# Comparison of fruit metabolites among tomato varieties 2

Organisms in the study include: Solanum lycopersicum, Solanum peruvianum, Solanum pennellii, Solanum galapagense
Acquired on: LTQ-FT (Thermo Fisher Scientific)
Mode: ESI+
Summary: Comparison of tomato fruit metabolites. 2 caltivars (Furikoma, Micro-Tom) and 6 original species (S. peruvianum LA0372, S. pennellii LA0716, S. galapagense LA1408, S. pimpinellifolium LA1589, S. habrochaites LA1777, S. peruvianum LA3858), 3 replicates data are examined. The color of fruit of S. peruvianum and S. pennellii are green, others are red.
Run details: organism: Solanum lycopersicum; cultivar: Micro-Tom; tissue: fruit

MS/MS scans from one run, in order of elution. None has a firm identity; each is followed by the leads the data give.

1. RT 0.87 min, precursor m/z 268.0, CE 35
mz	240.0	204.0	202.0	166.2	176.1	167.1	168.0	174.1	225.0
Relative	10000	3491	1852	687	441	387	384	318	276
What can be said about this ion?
Likely inorganic or metal-containing ion. This scan alone may not settle the call. Confidence 0.78.

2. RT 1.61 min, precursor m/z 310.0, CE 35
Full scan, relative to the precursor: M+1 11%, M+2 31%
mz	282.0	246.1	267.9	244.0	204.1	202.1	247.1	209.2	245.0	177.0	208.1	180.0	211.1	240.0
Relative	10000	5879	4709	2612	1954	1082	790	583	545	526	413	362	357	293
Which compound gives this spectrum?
Likely inorganic or metal-containing ion. This scan alone may not settle the call. Confidence 0.78.

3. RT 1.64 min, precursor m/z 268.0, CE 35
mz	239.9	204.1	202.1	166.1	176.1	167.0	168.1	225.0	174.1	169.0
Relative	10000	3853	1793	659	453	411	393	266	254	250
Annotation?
Likely inorganic or metal-containing ion. This scan alone may not settle the call. Confidence 0.78.

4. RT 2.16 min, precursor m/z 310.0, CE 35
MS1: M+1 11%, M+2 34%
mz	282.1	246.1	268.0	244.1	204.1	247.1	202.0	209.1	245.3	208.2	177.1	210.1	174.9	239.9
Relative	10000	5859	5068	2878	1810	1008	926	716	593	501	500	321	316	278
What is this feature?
Likely inorganic or metal-containing ion. This scan alone may not settle the call. Confidence 0.78.

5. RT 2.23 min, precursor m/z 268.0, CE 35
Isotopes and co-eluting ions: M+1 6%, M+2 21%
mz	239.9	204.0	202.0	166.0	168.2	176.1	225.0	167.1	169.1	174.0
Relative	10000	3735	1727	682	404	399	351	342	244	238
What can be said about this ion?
Likely inorganic or metal-containing ion. This scan alone may not settle the call. Confidence 0.78.

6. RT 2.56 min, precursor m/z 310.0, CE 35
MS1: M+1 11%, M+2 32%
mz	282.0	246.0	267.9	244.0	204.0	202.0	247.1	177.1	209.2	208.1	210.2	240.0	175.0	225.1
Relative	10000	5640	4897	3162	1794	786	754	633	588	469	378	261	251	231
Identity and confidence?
Likely inorganic or metal-containing ion. This scan alone may not settle the call. Confidence 0.78.

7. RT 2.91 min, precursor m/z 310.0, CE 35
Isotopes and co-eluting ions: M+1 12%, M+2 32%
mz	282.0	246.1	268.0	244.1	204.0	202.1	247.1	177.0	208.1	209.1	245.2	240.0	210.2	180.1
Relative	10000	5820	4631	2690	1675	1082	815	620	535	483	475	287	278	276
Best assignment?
Likely inorganic or metal-containing ion. This scan alone may not settle the call. Confidence 0.78.

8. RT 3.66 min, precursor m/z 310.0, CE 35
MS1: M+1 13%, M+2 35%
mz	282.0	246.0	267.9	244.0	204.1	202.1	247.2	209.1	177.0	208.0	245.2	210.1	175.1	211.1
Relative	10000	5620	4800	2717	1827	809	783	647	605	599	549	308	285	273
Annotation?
Likely inorganic or metal-containing ion. This scan alone may not settle the call. Confidence 0.78.

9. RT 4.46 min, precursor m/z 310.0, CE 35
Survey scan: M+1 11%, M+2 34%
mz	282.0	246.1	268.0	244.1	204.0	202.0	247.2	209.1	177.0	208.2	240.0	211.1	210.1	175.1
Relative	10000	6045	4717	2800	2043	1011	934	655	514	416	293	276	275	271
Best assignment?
Likely inorganic or metal-containing ion. This scan alone may not settle the call. Confidence 0.78.

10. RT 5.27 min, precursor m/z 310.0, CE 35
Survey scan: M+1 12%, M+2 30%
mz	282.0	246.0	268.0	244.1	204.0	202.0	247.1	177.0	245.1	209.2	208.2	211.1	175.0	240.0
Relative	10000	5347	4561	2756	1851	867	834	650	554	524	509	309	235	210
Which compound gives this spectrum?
Likely inorganic or metal-containing ion. This scan alone may not settle the call. Confidence 0.78.

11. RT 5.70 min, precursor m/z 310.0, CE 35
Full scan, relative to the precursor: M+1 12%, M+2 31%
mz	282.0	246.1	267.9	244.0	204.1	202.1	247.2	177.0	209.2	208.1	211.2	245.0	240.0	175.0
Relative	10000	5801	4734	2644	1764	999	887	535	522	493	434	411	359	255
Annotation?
Likely inorganic or metal-containing ion. This scan alone may not settle the call. Confidence 0.78.

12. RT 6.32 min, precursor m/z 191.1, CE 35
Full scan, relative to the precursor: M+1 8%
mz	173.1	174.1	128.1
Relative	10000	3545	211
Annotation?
Tentative composition C7H15N2O4+. This scan alone may not settle the call.

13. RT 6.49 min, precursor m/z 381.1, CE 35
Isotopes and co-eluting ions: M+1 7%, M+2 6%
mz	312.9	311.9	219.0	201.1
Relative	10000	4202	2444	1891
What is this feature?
Likely inorganic or metal-containing ion. Confidence 0.65.

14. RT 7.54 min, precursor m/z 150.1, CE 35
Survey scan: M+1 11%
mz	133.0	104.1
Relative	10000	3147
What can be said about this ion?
Tentative composition C5H12NO2S+. This scan alone may not settle the call.

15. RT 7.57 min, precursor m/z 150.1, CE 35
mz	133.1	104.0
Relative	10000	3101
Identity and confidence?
Tentative composition C5H12NO2S+. This scan alone may not settle the call.

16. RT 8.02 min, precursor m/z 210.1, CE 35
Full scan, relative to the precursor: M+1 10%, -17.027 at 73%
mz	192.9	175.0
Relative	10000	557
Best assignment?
Tentative composition C6H12NO7+. Another ion of the same compound would help confirm this.

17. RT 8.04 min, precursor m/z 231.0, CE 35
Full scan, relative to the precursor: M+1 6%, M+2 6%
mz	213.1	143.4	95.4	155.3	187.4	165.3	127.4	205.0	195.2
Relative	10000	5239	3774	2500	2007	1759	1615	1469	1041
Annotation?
Tentative composition C6H8KO7+. Another ion of the same compound would help confirm this.

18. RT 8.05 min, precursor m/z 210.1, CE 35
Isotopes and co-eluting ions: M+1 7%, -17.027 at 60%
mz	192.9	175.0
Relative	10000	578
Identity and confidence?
Tentative composition C6H12NO7+. Another ion of the same compound would help confirm this.

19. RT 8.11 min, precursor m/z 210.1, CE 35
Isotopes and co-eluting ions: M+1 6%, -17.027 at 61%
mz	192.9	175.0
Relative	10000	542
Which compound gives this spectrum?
Tentative composition C6H12NO7+. Another ion of the same compound would help confirm this.

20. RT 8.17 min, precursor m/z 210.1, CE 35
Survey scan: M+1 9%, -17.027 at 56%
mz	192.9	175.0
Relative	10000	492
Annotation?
Tentative composition C6H12NO7+. Another ion of the same compound would help confirm this.

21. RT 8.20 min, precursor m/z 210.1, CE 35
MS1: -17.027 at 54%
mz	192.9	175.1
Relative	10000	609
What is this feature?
Tentative composition C6H12NO7+. Another ion of the same compound would help confirm this.

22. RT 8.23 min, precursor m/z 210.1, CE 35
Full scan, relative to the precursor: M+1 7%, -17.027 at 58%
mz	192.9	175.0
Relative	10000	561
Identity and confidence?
Tentative composition C6H12NO7+. Another ion of the same compound would help confirm this.

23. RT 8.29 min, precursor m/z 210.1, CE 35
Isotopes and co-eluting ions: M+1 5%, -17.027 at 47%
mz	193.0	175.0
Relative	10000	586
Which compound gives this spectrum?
Tentative composition C6H12NO7+. Another ion of the same compound would help confirm this.

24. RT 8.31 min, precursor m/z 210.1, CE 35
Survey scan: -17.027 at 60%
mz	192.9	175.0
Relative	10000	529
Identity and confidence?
Tentative composition C6H12NO7+. Another ion of the same compound would help confirm this.

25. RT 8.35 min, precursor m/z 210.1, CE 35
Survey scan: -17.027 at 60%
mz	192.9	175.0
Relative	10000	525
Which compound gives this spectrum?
Tentative composition C6H12NO7+. Another ion of the same compound would help confirm this.

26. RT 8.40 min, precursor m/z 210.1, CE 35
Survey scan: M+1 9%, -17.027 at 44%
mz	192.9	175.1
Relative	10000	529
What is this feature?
Tentative composition C6H12NO7+. Another ion of the same compound would help confirm this.

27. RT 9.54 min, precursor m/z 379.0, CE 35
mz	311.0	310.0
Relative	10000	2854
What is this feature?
Likely inorganic or metal-containing ion. This scan alone may not settle the call. Confidence 0.78.

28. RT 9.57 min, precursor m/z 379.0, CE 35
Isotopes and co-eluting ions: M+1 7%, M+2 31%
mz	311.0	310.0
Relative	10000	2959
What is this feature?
Likely inorganic or metal-containing ion. This scan alone may not settle the call. Confidence 0.78.

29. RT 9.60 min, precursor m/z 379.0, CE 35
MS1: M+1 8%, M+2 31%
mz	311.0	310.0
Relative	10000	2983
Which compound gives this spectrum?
Likely inorganic or metal-containing ion. This scan alone may not settle the call. Confidence 0.78.
